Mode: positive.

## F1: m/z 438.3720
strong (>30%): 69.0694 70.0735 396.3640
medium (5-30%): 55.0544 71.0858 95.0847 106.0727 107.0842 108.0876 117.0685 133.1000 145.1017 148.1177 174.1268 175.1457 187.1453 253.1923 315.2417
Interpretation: Tentative composition C30H48NO+. This scan alone may not settle the call. Confidence 0.81. Retention 13.9 min.
Peak assignments: m/z 55.0544 C4H7+; m/z 69.0694 C5H9+; m/z 71.0858 C5H11+; m/z 95.0847 C7H11+; m/z 107.0842 C8H11+; m/z 117.0685 C9H9+; m/z 133.1000 C10H13+; m/z 174.1268 C12H16N+

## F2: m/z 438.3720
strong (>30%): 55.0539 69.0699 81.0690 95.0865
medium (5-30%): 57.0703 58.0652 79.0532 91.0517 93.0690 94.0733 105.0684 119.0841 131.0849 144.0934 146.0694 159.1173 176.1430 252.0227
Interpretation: Tentative composition C30H48NO+. Confidence 0.58. Retention 13.9 min.
Peak assignments: m/z 55.0539 C4H7+; m/z 57.0703 C4H9+; m/z 58.0652 C3H8N+; m/z 69.0699 C5H9+; m/z 79.0532 C6H7+; m/z 81.0690 C6H9+; m/z 93.0690 C7H9+; m/z 119.0841 C9H11+; m/z 131.0849 C10H11+; m/z 144.0934 C11H12+•; m/z 176.1430 C12H18N+
Structure candidates for C30H47NO [M+H]+, most likely first: CC(=O)NC1CCC2(C)C(=CC=C3C2CCC2(C)C3CCC2C(C)C=CC(C)C(C)C)C1 (in silico): 9%; CC(C)CCCC(C)C1CCC2(C#N)C3=CCC4C(C)(CCC(O)C4(C)C)C3=CCC12C: 3%; none of these: 88%

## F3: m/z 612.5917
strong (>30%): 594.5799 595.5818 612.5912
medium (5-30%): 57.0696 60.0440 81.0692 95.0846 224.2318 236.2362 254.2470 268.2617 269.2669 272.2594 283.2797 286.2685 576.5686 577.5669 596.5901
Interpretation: Tentatively the lipid Cer 38:0;O3 (C38H77NO4, [M+H]+). Confidence 0.60. Retention 14.0 min.
Peak assignments: m/z 57.0696 C4H9+; m/z 60.0440 C2H6NO+; m/z 81.0692 C6H9+; m/z 95.0846 C7H11+; m/z 236.2362 C16H30N+; m/z 254.2470 C16H32NO+; m/z 268.2617 C17H34NO+; m/z 576.5686 C38H74NO2+ (loss of 2 H2O); m/z 594.5799 C38H76NO3+ (loss of H2O); m/z 612.5912 C38H78NO4+ precursor

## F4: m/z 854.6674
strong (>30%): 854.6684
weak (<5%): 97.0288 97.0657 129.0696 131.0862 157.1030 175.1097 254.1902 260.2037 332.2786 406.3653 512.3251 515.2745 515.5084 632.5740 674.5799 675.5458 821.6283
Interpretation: Small ions: 129.0696 C10H9+, 97.0288 C5H5O2+. Retention 14.0 min.

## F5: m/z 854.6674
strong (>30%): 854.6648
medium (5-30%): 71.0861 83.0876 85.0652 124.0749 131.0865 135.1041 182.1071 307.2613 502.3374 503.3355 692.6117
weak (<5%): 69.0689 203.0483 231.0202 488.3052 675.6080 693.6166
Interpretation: Losses from the precursor: C6H10O5 to 692.6117. Small ions: 85.0652 C5H9O+, 71.0861 C5H11+, 69.0689 C5H9+. Retention 14.0 min.

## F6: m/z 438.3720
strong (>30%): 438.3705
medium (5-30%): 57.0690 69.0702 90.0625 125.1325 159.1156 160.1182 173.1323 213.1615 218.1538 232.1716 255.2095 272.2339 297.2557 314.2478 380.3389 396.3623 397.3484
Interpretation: Tentative composition C30H48NO+. This scan alone may not settle the call. Confidence 0.65. Retention 14.0 min.
Peak assignments: m/z 57.0690 C4H9+; m/z 69.0702 C5H9+; m/z 125.1325 C9H17+; m/z 159.1156 C12H15+; m/z 173.1323 C13H17+; m/z 218.1538 C14H20NO+; m/z 255.2095 C19H27+ (loss of C11H21NO); m/z 297.2557 C22H33+ (loss of C8H15NO); m/z 314.2478 C21H32NO+ (loss of C9H16); m/z 396.3623 C28H46N+ (loss of C2H2O); m/z 438.3705 C30H48NO+ precursor

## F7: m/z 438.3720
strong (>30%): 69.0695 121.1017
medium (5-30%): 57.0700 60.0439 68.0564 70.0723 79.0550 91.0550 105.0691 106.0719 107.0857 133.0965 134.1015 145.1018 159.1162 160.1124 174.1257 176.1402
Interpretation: Tentative composition C30H48NO+. This scan alone may not settle the call. Retention 14.0 min.

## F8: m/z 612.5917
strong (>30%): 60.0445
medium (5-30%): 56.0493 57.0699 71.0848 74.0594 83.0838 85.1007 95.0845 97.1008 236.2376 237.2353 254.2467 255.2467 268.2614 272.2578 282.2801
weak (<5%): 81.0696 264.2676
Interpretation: Ion C38H78NO4+, likely [M+H]+ of C38H77NO4; structure open. Likely class: Sphingolipids. Confidence 0.96. Retention 14.0 min.
Peak assignments: m/z 56.0493 C3H6N+; m/z 57.0699 C4H9+; m/z 60.0445 C2H6NO+; m/z 71.0848 C5H11+; m/z 74.0594 C3H8NO+; m/z 81.0696 C6H9+; m/z 85.1007 C6H13+; m/z 95.0845 C7H11+; m/z 97.1008 C7H13+; m/z 236.2376 C16H30N+; m/z 254.2467 C16H32NO+; m/z 264.2676 C18H34N+; m/z 268.2614 C17H34NO+; m/z 272.2578 C16H34NO2+

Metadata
Organism: Tunicata
Acquired on: 6545 Q-TOF LC/MS
Preparation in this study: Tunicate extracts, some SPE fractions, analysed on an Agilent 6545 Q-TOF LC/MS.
Sample: method: Agilent 6545 Q-TOF LC/MS; material: tunicate
Project: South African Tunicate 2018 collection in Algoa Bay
